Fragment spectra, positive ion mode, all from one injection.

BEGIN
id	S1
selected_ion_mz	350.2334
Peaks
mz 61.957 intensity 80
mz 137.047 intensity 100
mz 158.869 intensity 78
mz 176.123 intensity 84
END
The ion is C12H29N8O4+. What was isolated is the M+1 isotope of that ion. The spectrum may be mixed. tR 13.1 min. CE 50.

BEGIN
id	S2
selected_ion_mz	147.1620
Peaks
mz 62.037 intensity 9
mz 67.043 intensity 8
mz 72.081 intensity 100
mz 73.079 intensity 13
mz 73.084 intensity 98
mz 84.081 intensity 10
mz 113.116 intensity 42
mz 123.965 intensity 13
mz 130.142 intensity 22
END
By mass alone: 72.081 C4H10N+. The spectrum may be mixed. tR 13.0 min. CE 50.

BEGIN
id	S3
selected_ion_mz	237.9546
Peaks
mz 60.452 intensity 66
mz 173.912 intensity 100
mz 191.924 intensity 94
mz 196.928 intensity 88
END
Reads as inorganic or metal-containing ion. This scan alone may not settle the call. Estimated probability 0.78. tR 13.0 min. CE 50.

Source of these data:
Acquired on: Thermo Orbitrap Exploris 240
Run type: pooled QC
This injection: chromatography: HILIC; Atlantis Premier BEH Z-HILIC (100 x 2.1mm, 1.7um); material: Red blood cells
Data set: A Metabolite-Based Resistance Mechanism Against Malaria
